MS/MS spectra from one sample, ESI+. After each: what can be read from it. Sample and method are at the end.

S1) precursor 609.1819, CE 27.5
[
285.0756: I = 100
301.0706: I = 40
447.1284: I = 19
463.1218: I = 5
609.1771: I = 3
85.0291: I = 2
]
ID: [M+H]+ of C28H32O15; a weak lead is COc1ccc(-c2oc3cc(OC4OC(CO)C(O)C(O)C4OC4OC(C)C(O)C(O)C4O)cc(O)c3c(=O)c2O)cc1 or something close to it.
Assigned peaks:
- m/z 285.0756 C16H13O5+
- m/z 301.0706 C16H13O6+
- m/z 447.1284 C22H23O10+
- m/z 609.1771 C28H33O15+ precursor

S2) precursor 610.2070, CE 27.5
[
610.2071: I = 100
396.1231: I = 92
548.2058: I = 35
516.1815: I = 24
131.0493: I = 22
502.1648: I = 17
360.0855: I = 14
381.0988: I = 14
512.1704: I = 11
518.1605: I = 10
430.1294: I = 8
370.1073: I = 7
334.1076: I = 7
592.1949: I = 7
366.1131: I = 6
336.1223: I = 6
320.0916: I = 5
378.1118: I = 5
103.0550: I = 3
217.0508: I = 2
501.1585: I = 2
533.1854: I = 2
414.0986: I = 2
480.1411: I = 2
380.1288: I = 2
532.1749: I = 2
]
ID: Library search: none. Candidate ion formulas, none certain: C35H32NO9+ (95% of fragment height). If C35H32NO9+: peaks explained: 592.1949 C35H30NO8+, 548.2058 C34H30NO6+, 518.1605 C32H24NO6+, 516.1815 C33H26NO5+, 512.1704 C30H26NO7+, 502.1648 C32H24NO5+, 430.1294 C25H20NO6+, 396.1231 C25H18NO4+, 381.0988 C21H17O7+, 378.1118 C25H16NO3+, 370.1073 C23H16NO4+, 366.1131 C24H16NO3+, 360.0855 C21H14NO5+, 336.1223 C20H18NO4+, 334.1076 C20H16NO4+, 320.0916 C19H14NO4+, 131.0493 C9H7O+.

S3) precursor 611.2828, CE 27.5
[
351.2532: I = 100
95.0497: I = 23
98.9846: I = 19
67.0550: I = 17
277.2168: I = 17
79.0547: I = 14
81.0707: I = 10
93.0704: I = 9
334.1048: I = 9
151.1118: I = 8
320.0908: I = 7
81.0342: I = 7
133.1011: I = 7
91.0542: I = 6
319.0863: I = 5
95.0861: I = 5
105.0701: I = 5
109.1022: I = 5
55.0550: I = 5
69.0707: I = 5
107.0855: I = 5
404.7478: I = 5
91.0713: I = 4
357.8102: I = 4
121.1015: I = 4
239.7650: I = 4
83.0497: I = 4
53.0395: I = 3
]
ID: Tentatively the lipid PI 18:2 (C27H47O13P, [M+H]+).
Assigned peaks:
- m/z 55.0550 C4H7+
- m/z 67.0550 C5H7+
- m/z 69.0707 C5H9+
- m/z 79.0547 C6H7+
- m/z 81.0342 C5H5O+
- m/z 81.0707 C6H9+
- m/z 91.0542 C7H7+
- m/z 93.0704 C7H9+
- m/z 95.0497 C6H7O+
- m/z 95.0861 C7H11+
- m/z 98.9846 H4O4P+
- m/z 105.0701 C8H9+
- m/z 107.0855 C8H11+
- m/z 109.1022 C8H13+
- m/z 121.1015 C9H13+
- m/z 133.1011 C10H13+
- m/z 151.1118 C10H15O+
- m/z 277.2168 C18H29O2+
- m/z 351.2532 C21H35O4+

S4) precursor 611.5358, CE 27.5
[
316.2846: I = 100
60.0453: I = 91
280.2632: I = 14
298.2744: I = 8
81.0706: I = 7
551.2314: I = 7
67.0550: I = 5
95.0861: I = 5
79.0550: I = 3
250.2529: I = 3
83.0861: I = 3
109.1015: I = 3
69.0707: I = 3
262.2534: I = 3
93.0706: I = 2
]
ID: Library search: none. No formula scored well. Small ions: 95.0861 C7H11+, 81.0706 C6H9+.

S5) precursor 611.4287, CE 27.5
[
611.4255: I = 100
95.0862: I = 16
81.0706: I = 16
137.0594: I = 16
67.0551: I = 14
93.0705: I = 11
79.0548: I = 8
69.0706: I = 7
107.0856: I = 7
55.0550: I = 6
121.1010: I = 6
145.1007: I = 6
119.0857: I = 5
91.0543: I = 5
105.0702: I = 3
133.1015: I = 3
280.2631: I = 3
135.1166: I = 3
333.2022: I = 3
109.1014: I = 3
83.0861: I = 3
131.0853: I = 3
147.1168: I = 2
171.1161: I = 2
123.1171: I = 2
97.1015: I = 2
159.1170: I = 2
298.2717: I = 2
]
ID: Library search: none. No formula scored well. Small ions: 159.1170 C12H15+, 147.1168 C11H15+, 145.1007 C11H13+, 135.1166 C10H15+, 133.1015 C10H13+, 131.0853 C10H11+, 123.1171 C9H15+, 121.1010 C9H13+, 119.0857 C9H11+, 109.1014 C8H13+, 107.0856 C8H11+, 105.0702 C8H9+, 97.1015 C7H13+, 95.0862 C7H11+, 93.0705 C7H9+, 91.0543 C7H7+, 83.0861 C6H11+, 81.0706 C6H9+, 79.0548 C6H7+, 69.0706 C5H9+, 55.0550 C4H7+. Possible markers: 91.0543 (benzyl or tropylium).

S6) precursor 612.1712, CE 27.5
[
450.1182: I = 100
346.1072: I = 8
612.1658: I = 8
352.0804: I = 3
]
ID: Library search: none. Candidate ion formulas, none certain: C30H30NO13+ (93% of fragment height). If C30H30NO13+: assigned ions: 450.1182 C24H20NO8+, 346.1072 C21H16NO4+. Neutral losses: C6H10O5 to 450.1182.

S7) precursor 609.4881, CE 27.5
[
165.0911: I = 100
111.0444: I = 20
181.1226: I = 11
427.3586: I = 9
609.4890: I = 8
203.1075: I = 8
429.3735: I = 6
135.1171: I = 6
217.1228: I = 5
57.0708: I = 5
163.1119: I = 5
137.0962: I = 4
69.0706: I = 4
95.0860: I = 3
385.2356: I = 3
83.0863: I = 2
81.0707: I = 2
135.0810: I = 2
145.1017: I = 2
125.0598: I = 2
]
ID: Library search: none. Candidate ion formulas, none certain: C40H65O4+ (87% of fragment height). If C40H65O4+: fragments: 429.3735 C29H49O2+, 427.3586 C29H47O2+, 217.1228 C14H17O2+, 203.1075 C13H15O2+, 181.1226 C11H17O2+, 165.0911 C10H13O2+, 163.1119 C11H15O+, 137.0962 C9H13O+, 135.1171 C10H15+, 111.0444 C6H7O2+, 69.0706 C5H9+, 57.0708 C4H9+.

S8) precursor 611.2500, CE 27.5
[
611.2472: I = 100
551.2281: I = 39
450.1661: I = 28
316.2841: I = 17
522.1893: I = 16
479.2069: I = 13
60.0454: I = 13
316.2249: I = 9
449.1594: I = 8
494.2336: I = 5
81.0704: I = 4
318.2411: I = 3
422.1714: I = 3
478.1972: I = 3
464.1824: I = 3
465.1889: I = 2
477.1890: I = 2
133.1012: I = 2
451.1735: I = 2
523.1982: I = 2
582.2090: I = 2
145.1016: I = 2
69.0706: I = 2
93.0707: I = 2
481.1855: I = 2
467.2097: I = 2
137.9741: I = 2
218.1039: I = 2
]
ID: Tentative composition C34H35N4O7+.
Assigned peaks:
- m/z 60.0454 C2H6NO+
- m/z 69.0706 C5H9+
- m/z 81.0704 C6H9+
- m/z 93.0707 C7H9+
- m/z 133.1012 C10H13+
- m/z 145.1016 C11H13+
- m/z 422.1714 C23H24N3O5+
- m/z 450.1661 C24H24N3O6+
- m/z 464.1824 C25H26N3O6+
- m/z 478.1972 C26H28N3O6+
- m/z 494.2336 C32H32NO4+
- m/z 523.1982 C30H27N4O5+
- m/z 551.2281 C32H31N4O5+
- m/z 611.2472 C34H35N4O7+ precursor

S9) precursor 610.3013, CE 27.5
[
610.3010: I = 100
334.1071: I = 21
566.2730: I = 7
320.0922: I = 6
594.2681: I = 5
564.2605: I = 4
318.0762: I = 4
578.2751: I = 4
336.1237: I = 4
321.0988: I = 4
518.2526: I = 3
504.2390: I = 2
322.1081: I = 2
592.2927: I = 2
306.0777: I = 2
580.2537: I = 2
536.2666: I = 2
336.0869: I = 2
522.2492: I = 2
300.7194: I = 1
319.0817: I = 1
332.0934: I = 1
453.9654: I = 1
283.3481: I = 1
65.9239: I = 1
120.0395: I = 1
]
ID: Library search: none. Candidate ion formulas, none certain: C34H44NO9+ (96% of fragment height). If C34H44NO9+: main product ions: 594.2681 C33H40NO9+, 592.2927 C34H42NO8+, 580.2537 C32H38NO9+, 578.2751 C33H40NO8+, 566.2730 C32H40NO8+, 564.2605 C32H38NO8+, 536.2666 C31H38NO7+, 522.2492 C30H36NO7+, 518.2526 C31H36NO6+, 504.2390 C30H34NO6+, 336.1237 C20H18NO4+, 336.0869 C19H14NO5+, 334.1071 C20H16NO4+, 332.0934 C20H14NO4+, 322.1081 C19H16NO4+, 320.0922 C19H14NO4+, 318.0762 C19H12NO4+. Neutral losses: H2O to 592.2927, CH4O to 578.2751, C2H6O to 564.2605.

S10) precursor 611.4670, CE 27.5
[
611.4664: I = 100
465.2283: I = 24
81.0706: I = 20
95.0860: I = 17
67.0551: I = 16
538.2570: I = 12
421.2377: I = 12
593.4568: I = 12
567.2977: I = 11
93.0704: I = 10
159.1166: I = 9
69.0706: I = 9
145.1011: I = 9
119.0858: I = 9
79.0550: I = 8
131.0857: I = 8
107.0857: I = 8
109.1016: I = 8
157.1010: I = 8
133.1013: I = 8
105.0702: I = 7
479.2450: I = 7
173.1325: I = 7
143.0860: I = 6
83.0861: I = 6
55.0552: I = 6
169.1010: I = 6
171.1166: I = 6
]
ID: The ion is C39H63O5+.
Assigned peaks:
- m/z 55.0552 C4H7+
- m/z 67.0551 C5H7+
- m/z 69.0706 C5H9+
- m/z 79.0550 C6H7+
- m/z 81.0706 C6H9+
- m/z 83.0861 C6H11+
- m/z 93.0704 C7H9+
- m/z 95.0860 C7H11+
- m/z 105.0702 C8H9+
- m/z 107.0857 C8H11+
- m/z 109.1016 C8H13+
- m/z 119.0858 C9H11+
- m/z 131.0857 C10H11+
- m/z 133.1013 C10H13+
- m/z 143.0860 C11H11+
- m/z 145.1011 C11H13+
- m/z 157.1010 C12H13+
- m/z 159.1166 C12H15+
- m/z 169.1010 C13H13+
- m/z 171.1166 C13H15+
- m/z 173.1325 C13H17+
- m/z 593.4568 C39H61O4+
- m/z 611.4664 C39H63O5+ precursor

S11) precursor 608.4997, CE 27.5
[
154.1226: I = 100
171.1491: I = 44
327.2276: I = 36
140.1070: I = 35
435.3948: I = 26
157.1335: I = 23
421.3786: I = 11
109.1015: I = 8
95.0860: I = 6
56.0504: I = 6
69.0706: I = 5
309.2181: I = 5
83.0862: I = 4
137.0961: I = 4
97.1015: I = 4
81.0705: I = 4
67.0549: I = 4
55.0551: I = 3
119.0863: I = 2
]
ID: Tentative composition C35H66N3O5+.
Assigned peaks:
- m/z 56.0504 C3H6N+
- m/z 69.0706 C5H9+
- m/z 83.0862 C6H11+
- m/z 95.0860 C7H11+
- m/z 109.1015 C8H13+
- m/z 137.0961 C9H13O+
- m/z 140.1070 C8H14NO+
- m/z 154.1226 C9H16NO+
- m/z 157.1335 C8H17N2O+
- m/z 171.1491 C9H19N2O+
- m/z 309.2181 C17H29N2O3+
- m/z 327.2276 C17H31N2O4+
- m/z 421.3786 C26H49N2O2+
- m/z 435.3948 C27H51N2O2+

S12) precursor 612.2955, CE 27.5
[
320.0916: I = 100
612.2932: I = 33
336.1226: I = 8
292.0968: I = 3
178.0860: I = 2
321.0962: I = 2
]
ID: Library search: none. Candidate ion formulas, none certain: C37H42NO7+ (100% of fragment height). Top candidate: [M+H]+ of C37H41NO7. If C37H42NO7+: main product ions: 336.1226 C20H18NO4+, 320.0916 C19H14NO4+.

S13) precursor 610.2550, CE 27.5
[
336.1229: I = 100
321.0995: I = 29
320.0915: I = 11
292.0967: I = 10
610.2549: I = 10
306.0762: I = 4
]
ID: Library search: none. Candidate ion formulas, none certain: C35H36N3O7+ (100% of fragment height).

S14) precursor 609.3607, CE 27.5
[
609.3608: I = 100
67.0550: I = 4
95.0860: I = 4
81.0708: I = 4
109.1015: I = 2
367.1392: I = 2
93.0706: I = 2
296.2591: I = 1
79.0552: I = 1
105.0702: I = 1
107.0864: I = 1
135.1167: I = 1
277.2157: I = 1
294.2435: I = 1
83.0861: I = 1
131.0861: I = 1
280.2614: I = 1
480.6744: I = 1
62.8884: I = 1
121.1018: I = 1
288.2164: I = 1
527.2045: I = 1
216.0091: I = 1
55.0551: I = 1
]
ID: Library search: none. No formula scored well. Small ions: 135.1167 C10H15+, 131.0861 C10H11+, 121.1018 C9H13+, 109.1015 C8H13+, 105.0702 C8H9+, 95.0860 C7H11+, 93.0706 C7H9+, 83.0861 C6H11+, 67.0550 C5H7+.

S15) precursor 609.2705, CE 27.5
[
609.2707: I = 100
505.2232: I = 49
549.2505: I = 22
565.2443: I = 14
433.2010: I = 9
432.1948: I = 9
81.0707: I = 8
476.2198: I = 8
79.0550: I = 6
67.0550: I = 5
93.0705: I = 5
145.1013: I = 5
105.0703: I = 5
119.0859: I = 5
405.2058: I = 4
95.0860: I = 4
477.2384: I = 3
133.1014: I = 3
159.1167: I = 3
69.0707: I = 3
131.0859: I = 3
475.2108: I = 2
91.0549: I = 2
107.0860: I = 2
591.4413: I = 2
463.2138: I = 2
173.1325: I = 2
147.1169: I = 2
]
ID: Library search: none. Candidate ion formulas, none certain: C34H41O10+ (79% of fragment height). Neutral losses: C2H4O2 to 549.2505. Small ions: 159.1167 C12H15+, 145.1013 C11H13+, 133.1014 C10H13+, 131.0859 C10H11+, 119.0859 C9H11+, 105.0703 C8H9+, 95.0860 C7H11+, 93.0705 C7H9+.

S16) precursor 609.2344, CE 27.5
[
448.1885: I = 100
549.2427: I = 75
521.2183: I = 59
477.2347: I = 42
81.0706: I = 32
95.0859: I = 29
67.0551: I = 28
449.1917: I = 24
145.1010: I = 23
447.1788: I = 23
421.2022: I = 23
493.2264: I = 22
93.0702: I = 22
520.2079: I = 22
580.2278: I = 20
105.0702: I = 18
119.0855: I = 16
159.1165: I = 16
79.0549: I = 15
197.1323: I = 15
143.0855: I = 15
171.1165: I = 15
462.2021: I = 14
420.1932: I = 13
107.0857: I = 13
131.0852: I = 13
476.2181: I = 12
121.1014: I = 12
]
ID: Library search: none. No formula scored well. Small ions: 171.1165 C13H15+, 159.1165 C12H15+, 145.1010 C11H13+, 143.0855 C11H11+, 131.0852 C10H11+, 121.1014 C9H13+, 119.0855 C9H11+, 107.0857 C8H11+, 105.0702 C8H9+, 95.0859 C7H11+, 93.0702 C7H9+, 81.0706 C6H9+, 79.0549 C6H7+.

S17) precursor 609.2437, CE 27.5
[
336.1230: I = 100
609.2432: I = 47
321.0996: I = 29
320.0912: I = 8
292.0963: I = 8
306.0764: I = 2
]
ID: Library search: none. Candidate ion formulas, none certain: C32H37N2O10+ (94% of fragment height).

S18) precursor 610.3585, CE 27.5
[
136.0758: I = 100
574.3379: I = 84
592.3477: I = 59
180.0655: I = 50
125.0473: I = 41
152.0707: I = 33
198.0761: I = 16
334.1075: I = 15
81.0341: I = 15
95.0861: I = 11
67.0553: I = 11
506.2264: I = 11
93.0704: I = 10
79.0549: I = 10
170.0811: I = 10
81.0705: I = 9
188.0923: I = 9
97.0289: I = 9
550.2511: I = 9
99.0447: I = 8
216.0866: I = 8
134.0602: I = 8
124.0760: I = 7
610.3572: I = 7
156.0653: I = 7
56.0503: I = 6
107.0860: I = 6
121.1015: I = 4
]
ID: Tentative composition C32H52NO10+.
Assigned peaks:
- m/z 56.0503 C3H6N+
- m/z 79.0549 C6H7+
- m/z 81.0341 C5H5O+
- m/z 81.0705 C6H9+
- m/z 93.0704 C7H9+
- m/z 95.0861 C7H11+
- m/z 97.0289 C5H5O2+
- m/z 99.0447 C5H7O2+
- m/z 107.0860 C8H11+
- m/z 124.0760 C7H10NO+
- m/z 125.0473 C6H7NO2+•
- m/z 134.0602 C8H8NO+
- m/z 136.0758 C8H10NO+
- m/z 152.0707 C8H10NO2+
- m/z 156.0653 C7H10NO3+
- m/z 170.0811 C8H12NO3+
- m/z 180.0655 C9H10NO3+
- m/z 188.0923 C8H14NO4+
- m/z 198.0761 C9H12NO4+
- m/z 216.0866 C9H14NO5+
- m/z 334.1075 C20H16NO4+
- m/z 574.3379 C32H48NO8+
- m/z 592.3477 C32H50NO9+
- m/z 610.3572 C32H52NO10+ precursor

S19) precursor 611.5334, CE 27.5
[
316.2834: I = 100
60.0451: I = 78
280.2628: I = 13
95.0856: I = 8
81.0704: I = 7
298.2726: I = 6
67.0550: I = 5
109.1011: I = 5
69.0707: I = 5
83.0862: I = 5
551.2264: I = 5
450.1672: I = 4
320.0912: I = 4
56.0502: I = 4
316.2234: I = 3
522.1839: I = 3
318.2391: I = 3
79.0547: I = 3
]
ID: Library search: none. No formula scored well. Small ions: 109.1011 C8H13+, 95.0856 C7H11+, 81.0704 C6H9+, 60.0451 C2H6NO+.

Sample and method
Species named by the depositors: Coptis chinensis
Mass spectrometer: Q Exactive
Dataset: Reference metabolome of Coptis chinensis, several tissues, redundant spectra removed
